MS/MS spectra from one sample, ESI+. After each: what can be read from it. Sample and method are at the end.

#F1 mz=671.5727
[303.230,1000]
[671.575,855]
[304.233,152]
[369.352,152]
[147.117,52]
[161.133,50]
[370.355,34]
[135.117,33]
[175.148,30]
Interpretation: A weak lead: CE 18:2, C45H76O2, [M+Na]+. Elutes at 1710 s.
Peak assignments: m/z 671.575 precursor | m/z 369.352 C27H45+ | m/z 303.230 C18H32NaO2+ | m/z 161.133 C12H17+ | m/z 147.117 C11H15+

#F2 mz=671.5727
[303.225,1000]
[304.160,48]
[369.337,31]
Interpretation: Composition C45H76NaO2+; not identified further. A better scan would help confirm this. Much of the strong signal is not assigned to this ion. Elutes at 1710 s.

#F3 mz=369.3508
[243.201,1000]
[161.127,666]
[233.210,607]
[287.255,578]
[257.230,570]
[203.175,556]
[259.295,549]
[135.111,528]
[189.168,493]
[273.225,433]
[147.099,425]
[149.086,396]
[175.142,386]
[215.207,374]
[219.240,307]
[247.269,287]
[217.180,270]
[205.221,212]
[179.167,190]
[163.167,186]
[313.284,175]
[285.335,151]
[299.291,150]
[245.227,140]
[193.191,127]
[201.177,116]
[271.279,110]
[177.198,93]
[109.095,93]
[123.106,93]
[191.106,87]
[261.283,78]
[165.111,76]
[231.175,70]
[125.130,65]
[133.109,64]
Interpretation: Tentative composition C27H45+. A better scan would help confirm this. Much of the strong signal is not assigned to this ion. Elutes at 1705 s.

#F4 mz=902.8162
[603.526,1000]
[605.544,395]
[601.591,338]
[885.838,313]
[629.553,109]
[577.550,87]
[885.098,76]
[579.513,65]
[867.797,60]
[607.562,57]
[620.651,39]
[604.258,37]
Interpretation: Composition C57H108NO6+; not identified further. Elutes at 1710 s.

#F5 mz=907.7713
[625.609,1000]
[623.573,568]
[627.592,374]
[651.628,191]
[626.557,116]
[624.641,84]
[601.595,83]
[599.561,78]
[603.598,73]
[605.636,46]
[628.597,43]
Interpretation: Tentative composition C57H104NaO6+. Elutes at 1708 s.
Peak assignments: m/z 651.628 C42H83O4+ | m/z 627.592 C39H79O5+ | m/z 623.573 C41H76NaO2+ | m/z 599.561 C37H75O5+

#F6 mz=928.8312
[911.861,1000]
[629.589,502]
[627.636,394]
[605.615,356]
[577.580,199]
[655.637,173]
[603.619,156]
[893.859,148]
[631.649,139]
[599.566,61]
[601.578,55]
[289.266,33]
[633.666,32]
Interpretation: Composition C59H110NO6+; not identified further. A better scan would help confirm this. Elutes at 1708 s.

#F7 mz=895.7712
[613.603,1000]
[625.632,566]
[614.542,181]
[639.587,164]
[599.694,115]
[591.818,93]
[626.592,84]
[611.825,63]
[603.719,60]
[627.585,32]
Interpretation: Composition C56H104NaO6+; not identified further. A better scan would help confirm this. Elutes at 1709 s.

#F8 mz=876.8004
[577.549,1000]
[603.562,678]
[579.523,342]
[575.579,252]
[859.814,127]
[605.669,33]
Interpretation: Composition C55H106NO6+; not identified further. A better scan would help confirm this. Elutes at 1705 s.

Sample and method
Sample origin: Homo sapiens
Mass spectrometer: LTQ Velos ETD
Sample metadata: material: blood plasma; clinical group: reference population, no known metabolic disease; method: LC-MS/MS lipidomics positive mode
Data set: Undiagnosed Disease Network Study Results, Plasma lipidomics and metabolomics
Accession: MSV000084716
